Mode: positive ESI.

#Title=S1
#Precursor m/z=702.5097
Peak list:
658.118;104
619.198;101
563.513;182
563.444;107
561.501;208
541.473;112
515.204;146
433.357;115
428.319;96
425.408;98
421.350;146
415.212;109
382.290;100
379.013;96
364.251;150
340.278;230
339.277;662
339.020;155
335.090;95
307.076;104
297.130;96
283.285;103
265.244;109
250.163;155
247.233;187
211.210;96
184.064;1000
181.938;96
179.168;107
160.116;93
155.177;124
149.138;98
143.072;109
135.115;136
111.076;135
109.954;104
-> Fragments with one fitting formula: 149.138 C5H17N4O+. Eluted at 564 s.

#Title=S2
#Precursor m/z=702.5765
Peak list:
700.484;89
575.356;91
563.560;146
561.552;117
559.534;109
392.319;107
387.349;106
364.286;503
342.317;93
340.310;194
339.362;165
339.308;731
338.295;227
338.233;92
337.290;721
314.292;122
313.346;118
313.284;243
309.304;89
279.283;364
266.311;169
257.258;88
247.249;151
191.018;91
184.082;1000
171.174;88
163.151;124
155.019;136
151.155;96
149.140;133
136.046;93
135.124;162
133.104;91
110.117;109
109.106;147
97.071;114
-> Tentative composition C40H81NO6P+. Another ion of the same compound would help confirm this. Eluted at 739 s.

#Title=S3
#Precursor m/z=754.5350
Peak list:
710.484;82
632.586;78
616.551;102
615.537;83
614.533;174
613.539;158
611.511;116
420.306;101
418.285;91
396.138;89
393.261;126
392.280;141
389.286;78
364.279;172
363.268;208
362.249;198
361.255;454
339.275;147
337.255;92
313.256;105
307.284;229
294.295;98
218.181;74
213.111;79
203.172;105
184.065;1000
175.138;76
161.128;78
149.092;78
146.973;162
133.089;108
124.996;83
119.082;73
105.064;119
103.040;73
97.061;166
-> Tentative composition C42H77NO8P+. Likely class: Glycerophospholipids. Eluted at 641 s.
Peaks: m/z 611.511 C37H72O4P+ (loss of C5H5NO4) | m/z 393.261 C23H37O5+ | m/z 392.280 C23H38NO4+ | m/z 362.249 C25H32NO+ | m/z 213.111 C11H17O4+ | m/z 103.040 C4H7O3+

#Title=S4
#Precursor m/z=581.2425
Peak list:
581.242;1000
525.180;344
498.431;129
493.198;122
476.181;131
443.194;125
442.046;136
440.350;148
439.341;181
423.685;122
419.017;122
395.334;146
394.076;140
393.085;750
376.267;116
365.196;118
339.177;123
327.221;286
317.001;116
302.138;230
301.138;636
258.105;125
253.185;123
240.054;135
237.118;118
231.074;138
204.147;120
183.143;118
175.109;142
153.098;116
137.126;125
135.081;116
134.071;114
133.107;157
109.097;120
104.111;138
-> Neutral losses: C4H8 to 525.180. Fragments with one fitting formula: 135.081 C9H11O+. Eluted at 436 s.

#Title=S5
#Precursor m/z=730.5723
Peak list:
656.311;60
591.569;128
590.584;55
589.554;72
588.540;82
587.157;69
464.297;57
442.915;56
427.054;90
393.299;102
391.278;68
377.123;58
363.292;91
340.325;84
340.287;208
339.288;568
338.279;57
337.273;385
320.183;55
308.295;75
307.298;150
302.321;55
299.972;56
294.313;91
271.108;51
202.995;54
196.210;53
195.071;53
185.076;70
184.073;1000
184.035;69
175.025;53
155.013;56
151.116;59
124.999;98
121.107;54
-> Tentative composition C41H81NO7P+. Likely class: Glycerophospholipids. Eluted at 547 s.
Peaks: m/z 591.569 C39H75O3+ (loss of C2H6NO4P) | m/z 590.584 C39H76NO2+ (loss of C2H5O5P) | m/z 589.554 C39H73O3+ (loss of C2H8NO4P) | m/z 393.299 C24H41O4+ | m/z 339.288 C21H39O3+ | m/z 338.279 C17H41NO3P+ | m/z 337.273 C21H37O3+ | m/z 320.183 C18H26NO4+ | m/z 308.295 C20H38NO+ | m/z 307.298 C21H39O+ | m/z 294.313 C20H40N+ | m/z 271.108 C13H20O4P+ | m/z 184.073 C5H15NO4P+ | m/z 124.999 C2H6O4P+

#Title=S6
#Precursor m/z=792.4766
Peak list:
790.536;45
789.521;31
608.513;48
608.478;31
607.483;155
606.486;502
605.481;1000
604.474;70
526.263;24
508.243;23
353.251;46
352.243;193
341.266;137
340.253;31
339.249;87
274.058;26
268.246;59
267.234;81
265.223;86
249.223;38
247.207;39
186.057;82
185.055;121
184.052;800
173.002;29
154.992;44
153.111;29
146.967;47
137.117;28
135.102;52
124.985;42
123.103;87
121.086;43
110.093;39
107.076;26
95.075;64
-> Tentative composition C41H72NNaO10P+. Another ion of the same compound would help confirm this. Eluted at 580 s.
Peaks: m/z 353.251 C17H37O7+ | m/z 352.243 C18H35NNaO4+ | m/z 135.102 C6H15O3+ | m/z 124.985 C3H2NaO4+ | m/z 121.086 C5H13O3+

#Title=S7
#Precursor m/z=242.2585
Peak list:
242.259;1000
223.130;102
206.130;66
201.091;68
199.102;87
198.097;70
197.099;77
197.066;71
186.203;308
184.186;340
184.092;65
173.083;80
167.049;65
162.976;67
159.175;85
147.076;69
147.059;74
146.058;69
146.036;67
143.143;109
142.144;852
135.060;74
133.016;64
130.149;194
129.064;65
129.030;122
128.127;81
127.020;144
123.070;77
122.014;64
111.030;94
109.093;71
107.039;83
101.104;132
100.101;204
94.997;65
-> No annotation. Eluted at 972 s.

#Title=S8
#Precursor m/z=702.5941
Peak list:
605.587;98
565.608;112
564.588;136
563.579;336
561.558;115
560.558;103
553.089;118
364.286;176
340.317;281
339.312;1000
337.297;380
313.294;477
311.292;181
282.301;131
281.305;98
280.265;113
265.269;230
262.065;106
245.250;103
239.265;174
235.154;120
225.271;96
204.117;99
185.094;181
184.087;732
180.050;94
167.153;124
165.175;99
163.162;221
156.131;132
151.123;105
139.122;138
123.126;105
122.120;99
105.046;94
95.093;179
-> Fragments with one fitting formula: 151.123 C9H15N2+. Eluted at 732 s.

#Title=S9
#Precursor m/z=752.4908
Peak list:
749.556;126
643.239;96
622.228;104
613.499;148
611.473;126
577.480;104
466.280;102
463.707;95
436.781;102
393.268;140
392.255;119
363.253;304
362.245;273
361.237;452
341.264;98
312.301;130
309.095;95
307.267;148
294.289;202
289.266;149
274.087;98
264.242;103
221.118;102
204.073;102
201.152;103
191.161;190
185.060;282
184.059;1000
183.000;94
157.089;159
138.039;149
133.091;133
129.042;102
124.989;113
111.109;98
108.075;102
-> Tentative composition C41H70NO11+. Eluted at 576 s.
Peaks: m/z 577.480 C36H65O5+ (loss of C5H5NO6) | m/z 466.280 C25H40NO7+ | m/z 363.253 C22H35O4+ | m/z 362.245 C25H32NO+ | m/z 361.237 C22H33O4+ | m/z 309.095 C15H17O7+ | m/z 274.087 C18H12NO2+ | m/z 221.118 C13H17O3+ | m/z 184.059 C8H10NO4+

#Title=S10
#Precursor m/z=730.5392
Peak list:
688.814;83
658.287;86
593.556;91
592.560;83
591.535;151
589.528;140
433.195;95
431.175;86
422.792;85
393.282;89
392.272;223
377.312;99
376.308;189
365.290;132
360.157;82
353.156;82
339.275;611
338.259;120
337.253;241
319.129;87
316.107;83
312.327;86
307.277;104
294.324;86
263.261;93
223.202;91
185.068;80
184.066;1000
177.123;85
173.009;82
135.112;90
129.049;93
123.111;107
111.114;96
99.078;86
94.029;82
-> Fragments with one fitting formula: 135.112 C5H15N2O2+, 94.029 C5H4NO+. Eluted at 516 s.

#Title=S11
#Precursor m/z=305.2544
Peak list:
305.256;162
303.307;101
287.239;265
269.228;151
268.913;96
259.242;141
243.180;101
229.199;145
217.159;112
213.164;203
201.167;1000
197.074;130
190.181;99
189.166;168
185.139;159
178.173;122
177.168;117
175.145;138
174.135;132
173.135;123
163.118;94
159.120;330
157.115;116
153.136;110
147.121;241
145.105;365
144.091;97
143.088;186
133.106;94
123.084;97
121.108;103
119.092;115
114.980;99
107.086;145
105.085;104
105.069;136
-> Fragments with one fitting formula: 105.069 C8H9+. Eluted at 440 s.

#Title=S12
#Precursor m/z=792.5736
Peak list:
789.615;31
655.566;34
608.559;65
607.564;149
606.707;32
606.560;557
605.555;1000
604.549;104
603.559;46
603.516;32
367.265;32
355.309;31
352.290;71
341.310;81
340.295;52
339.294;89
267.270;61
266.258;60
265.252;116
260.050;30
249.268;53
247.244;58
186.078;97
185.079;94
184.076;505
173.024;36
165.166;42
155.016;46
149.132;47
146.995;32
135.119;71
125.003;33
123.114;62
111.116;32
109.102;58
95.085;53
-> Fragments with one fitting formula: 109.102 C8H13+, 95.085 C7H11+. Eluted at 533 s.

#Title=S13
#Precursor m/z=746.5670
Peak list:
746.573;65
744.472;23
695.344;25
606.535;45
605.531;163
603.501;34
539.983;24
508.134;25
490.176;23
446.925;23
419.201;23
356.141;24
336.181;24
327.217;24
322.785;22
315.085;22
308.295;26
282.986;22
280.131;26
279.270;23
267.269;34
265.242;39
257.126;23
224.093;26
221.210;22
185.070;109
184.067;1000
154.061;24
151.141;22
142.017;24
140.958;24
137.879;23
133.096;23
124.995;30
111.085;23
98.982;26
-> Composition C41H81NO8P+; not identified further. Much of the strong signal is not assigned to this ion. Eluted at 486 s.

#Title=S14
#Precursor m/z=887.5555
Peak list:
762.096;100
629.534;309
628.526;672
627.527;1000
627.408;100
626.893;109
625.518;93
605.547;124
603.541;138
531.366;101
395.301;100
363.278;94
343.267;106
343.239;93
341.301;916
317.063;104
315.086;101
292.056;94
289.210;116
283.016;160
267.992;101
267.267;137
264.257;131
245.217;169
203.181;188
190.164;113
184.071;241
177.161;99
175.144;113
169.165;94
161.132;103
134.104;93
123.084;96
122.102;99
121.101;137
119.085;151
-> Tentative composition C47H84O13P+. Eluted at 520 s.
Peaks: m/z 627.408 C34H59O10+ | m/z 605.547 C39H73O4+ | m/z 603.541 C36H76O4P+ | m/z 395.301 C20H43O7+ | m/z 315.086 C17H15O6+ | m/z 283.016 C15H8O4P+ | m/z 267.267 C18H35O+ | m/z 161.132 C12H17+ | m/z 121.101 C9H13+ | m/z 119.085 C9H11+

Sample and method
Species: Homo sapiens
Instrument: maXis
This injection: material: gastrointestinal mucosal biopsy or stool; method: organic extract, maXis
Title: Human dataset
